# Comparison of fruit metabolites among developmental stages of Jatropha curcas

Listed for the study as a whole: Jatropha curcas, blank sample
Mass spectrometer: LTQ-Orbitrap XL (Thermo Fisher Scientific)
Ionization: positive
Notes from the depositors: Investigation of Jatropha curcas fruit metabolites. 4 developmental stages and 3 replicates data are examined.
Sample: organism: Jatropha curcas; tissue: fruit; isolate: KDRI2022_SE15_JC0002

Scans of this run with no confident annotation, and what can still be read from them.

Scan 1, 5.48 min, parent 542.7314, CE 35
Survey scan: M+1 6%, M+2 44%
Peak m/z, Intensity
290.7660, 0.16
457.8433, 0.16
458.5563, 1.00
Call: Likely inorganic or metal-containing ion.

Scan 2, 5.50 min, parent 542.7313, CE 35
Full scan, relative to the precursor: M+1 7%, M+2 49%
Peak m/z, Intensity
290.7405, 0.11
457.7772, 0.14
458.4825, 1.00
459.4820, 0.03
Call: Likely inorganic or metal-containing ion. This scan alone may not settle the call.

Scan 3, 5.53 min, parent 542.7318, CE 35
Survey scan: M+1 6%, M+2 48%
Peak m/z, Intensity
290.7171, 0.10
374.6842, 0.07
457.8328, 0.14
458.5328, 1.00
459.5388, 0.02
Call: Likely inorganic or metal-containing ion.

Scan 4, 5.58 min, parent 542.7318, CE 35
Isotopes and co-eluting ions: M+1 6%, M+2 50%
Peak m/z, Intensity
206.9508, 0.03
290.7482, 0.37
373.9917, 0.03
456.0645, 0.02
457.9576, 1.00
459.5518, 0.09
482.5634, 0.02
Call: Likely inorganic or metal-containing ion.

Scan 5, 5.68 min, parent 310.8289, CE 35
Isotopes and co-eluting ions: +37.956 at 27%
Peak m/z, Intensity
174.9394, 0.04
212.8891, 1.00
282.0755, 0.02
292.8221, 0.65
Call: Likely inorganic or metal-containing ion.

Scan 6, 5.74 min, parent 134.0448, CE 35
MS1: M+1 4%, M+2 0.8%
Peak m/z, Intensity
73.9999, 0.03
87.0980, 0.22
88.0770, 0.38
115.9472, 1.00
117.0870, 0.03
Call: Ion formula probably C4H8NO4+. Much of the strong signal is not assigned to this ion.

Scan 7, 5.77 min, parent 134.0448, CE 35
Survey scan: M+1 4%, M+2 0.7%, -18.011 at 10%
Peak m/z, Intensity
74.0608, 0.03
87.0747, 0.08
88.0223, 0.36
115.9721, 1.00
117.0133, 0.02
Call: The ion is C4H8NO4+. Much of the strong signal is not assigned to this ion.

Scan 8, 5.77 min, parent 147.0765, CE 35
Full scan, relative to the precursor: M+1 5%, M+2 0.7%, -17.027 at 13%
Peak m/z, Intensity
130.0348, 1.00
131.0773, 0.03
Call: Ion formula probably C5H11N2O3+. This scan alone may not settle the call. Much of the strong signal is not assigned to this ion.

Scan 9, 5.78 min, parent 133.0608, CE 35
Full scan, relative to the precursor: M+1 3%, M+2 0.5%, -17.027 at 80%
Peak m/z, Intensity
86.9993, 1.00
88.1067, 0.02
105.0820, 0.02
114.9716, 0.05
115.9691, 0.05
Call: Ion formula probably C4H9N2O3+. Much of the strong signal is not assigned to this ion.

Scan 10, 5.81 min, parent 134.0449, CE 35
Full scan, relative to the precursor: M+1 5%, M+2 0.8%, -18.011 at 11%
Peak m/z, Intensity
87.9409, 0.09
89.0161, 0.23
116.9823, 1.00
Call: Ion formula probably C4H8NO4+. This scan alone may not settle the call. Much of the strong signal is not assigned to this ion.

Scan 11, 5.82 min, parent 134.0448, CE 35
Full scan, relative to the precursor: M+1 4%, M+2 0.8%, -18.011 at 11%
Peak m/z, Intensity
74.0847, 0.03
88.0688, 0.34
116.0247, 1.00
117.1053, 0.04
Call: Ion formula probably C4H8NO4+. This scan alone may not settle the call. Much of the strong signal is not assigned to this ion.

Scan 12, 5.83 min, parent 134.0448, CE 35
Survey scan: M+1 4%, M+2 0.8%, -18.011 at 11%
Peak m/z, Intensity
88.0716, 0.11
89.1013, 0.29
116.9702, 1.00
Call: Ion formula probably C4H8NO4+. This scan alone may not settle the call. Much of the strong signal is not assigned to this ion.

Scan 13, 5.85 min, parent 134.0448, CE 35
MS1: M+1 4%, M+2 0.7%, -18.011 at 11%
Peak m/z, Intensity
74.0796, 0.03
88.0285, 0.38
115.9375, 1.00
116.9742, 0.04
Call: Ion formula probably C4H8NO4+. This scan alone may not settle the call. Much of the strong signal is not assigned to this ion.

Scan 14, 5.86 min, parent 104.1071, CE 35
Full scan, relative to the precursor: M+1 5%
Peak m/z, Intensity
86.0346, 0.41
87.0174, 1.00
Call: Ion formula probably C5H14NO+. This scan alone may not settle the call. Much of the strong signal is not assigned to this ion.

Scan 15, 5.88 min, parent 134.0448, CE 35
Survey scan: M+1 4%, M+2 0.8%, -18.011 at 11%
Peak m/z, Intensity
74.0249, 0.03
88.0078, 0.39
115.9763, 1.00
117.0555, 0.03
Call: Ion formula probably C4H8NO4+. This scan alone may not settle the call. Much of the strong signal is not assigned to this ion.

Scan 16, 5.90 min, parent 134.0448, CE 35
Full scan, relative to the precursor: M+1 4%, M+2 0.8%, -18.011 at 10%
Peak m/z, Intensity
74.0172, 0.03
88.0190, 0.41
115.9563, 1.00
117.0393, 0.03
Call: Ion formula probably C4H8NO4+. This scan alone may not settle the call. Much of the strong signal is not assigned to this ion.

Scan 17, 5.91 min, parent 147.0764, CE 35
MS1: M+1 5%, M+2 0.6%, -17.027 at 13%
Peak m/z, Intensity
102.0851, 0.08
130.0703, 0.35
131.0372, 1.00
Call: Ion formula probably C5H11N2O3+. This scan alone may not settle the call. Much of the strong signal is not assigned to this ion.

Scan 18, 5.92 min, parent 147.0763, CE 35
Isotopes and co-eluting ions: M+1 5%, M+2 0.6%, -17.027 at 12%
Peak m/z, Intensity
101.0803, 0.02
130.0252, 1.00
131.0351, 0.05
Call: Ion formula probably C5H11N2O3+. This scan alone may not settle the call. Much of the strong signal is not assigned to this ion.

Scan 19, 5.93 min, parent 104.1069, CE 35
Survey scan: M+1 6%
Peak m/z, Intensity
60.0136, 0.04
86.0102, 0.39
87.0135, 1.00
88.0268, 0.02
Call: Ion formula probably C5H14NO+. This scan alone may not settle the call. Much of the strong signal is not assigned to this ion.

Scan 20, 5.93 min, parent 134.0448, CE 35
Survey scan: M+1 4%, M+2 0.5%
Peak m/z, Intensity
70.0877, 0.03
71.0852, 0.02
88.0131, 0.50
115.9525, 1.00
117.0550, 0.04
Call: Ion formula probably C4H8NO4+. Much of the strong signal is not assigned to this ion.

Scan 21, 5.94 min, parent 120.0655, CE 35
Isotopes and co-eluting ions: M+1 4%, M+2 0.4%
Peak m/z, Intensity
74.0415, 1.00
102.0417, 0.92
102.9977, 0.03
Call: Ion formula probably C4H10NO3+. Much of the strong signal is not assigned to this ion.

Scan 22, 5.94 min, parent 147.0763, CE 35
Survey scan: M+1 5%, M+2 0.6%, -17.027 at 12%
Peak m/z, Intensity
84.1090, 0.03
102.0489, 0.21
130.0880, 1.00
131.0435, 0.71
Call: Ion formula probably C5H11N2O3+. This scan alone may not settle the call. Much of the strong signal is not assigned to this ion.

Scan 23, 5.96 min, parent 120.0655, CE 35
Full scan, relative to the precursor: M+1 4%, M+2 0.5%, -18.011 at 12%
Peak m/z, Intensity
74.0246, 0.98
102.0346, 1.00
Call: Ion formula probably C4H10NO3+. Much of the strong signal is not assigned to this ion.

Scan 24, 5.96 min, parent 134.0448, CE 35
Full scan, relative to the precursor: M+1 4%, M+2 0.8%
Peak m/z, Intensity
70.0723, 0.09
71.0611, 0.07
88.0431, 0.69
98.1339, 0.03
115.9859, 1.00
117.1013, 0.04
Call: Ion formula probably C4H8NO4+. Much of the strong signal is not assigned to this ion.

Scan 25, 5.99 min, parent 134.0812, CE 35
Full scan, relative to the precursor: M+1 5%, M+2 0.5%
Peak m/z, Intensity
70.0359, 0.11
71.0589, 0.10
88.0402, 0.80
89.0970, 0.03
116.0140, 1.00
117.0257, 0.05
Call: Ion formula probably C5H12NO3+. Much of the strong signal is not assigned to this ion.

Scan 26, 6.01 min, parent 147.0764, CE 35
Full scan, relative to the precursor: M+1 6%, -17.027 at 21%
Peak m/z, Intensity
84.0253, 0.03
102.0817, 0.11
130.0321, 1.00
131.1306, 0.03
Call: Ion formula probably C5H11N2O3+. This scan alone may not settle the call. Much of the strong signal is not assigned to this ion.

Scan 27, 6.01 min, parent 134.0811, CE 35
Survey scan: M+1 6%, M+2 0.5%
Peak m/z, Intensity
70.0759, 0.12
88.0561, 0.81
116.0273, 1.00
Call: Ion formula probably C5H12NO3+. Much of the strong signal is not assigned to this ion.

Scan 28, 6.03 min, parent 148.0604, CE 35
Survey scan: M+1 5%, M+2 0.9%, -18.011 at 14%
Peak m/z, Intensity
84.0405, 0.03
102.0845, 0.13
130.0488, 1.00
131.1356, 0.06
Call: Ion formula probably C5H10NO4+.
Assigned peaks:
m/z 130.0488 C5H8NO3+ loss of H2O
Chance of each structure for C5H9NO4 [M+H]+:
glutamic acid, NC(CCC(=O)O)C(=O)O, p=0.26
other, p=0.74

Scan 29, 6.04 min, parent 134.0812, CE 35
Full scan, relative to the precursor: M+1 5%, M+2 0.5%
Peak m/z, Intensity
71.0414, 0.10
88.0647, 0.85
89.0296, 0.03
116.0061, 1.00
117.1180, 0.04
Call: Ion formula probably C5H12NO3+. This scan alone may not settle the call. Much of the strong signal is not assigned to this ion.

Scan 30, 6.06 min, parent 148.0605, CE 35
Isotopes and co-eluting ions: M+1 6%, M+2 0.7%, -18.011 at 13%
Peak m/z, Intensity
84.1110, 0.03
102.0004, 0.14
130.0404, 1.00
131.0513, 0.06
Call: The ion is C5H10NO4+. This scan alone may not settle the call. Much of the strong signal is not assigned to this ion.

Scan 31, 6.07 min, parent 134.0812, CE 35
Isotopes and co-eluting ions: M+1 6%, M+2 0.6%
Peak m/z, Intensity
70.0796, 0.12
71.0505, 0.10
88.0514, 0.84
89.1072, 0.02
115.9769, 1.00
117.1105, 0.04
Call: Ion formula probably C5H12NO3+. Much of the strong signal is not assigned to this ion.

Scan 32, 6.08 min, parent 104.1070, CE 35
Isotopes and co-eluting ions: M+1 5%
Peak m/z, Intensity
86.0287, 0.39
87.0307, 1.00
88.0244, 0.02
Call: Ion formula probably C5H14NO+. This scan alone may not settle the call. Much of the strong signal is not assigned to this ion.

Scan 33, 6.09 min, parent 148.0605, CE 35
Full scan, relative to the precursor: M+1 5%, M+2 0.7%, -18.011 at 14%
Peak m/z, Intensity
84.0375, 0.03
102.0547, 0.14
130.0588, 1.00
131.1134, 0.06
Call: Ion formula probably C5H10NO4+. Much of the strong signal is not assigned to this ion.

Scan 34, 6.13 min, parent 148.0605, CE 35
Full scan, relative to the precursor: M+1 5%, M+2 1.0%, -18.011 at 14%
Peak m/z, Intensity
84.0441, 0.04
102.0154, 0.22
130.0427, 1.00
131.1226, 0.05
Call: The ion is C5H10NO4+. This scan alone may not settle the call. Much of the strong signal is not assigned to this ion.
